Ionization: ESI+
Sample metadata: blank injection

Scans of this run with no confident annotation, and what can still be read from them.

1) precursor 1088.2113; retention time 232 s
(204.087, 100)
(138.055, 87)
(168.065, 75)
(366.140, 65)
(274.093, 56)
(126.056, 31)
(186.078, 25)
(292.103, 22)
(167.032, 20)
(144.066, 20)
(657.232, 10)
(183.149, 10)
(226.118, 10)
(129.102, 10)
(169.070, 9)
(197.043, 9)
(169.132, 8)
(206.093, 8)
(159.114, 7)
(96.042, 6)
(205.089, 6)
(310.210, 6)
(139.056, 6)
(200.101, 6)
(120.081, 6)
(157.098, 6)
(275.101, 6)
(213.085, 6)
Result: Low-mass fragments fit 157.098 C7H13N2O2+, 144.066 C6H10NO3+, 138.055 C7H8NO2+, 120.081 C8H10N+.

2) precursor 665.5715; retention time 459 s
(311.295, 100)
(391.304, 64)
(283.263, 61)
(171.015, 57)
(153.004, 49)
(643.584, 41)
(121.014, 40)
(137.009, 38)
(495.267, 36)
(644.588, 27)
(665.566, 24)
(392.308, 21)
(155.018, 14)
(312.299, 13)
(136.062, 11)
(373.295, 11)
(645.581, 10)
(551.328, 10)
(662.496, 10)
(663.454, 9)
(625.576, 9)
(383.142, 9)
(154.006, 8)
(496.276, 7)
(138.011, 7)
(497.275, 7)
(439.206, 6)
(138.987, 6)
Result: Low-mass fragments fit 136.062 C5H6N5+. Tentative formulas, best first: C41H77O6+ (score 0.25, explains 37%).

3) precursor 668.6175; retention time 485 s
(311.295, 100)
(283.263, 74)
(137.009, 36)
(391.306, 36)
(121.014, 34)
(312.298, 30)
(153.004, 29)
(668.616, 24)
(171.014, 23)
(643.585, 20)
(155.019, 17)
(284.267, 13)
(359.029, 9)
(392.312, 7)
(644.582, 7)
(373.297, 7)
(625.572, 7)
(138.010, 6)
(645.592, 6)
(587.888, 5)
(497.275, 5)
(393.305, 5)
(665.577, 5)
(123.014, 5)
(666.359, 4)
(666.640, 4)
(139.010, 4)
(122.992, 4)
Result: Ion formula probably C41H82NO5+.
Peak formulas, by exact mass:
- 668.616 C41H82NO5+ precursor
- 311.295 C20H39O2+
- 283.263 C18H35O2+
- 121.014 C3H5O5+

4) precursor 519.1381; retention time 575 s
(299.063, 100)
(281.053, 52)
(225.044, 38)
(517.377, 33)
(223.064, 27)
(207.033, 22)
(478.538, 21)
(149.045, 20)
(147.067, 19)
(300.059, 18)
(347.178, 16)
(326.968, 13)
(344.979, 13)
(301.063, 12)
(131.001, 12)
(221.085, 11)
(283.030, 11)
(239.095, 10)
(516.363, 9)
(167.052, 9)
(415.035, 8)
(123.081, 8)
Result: Low-mass fragments fit 147.067 C7H7N4+, 123.081 C8H11O+.

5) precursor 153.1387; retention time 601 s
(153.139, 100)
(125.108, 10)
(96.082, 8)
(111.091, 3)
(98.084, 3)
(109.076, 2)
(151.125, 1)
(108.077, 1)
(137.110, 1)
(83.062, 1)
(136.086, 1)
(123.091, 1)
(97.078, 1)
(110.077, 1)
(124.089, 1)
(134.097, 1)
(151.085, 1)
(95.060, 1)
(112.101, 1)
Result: Ion formula probably C9H17N2+. This spectrum alone may not be enough to confirm it.
Peak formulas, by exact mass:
- 153.139 C9H17N2+ precursor
- 125.108 C7H13N2+ (C2H4 lost)
- 111.091 C6H11N2+ (C3H6 lost)
- 109.076 C6H9N2+ (C3H8 lost)
- 96.082 C6H10N+ (C3H7N lost)
- 95.060 C5H7N2+ (C4H10 lost)
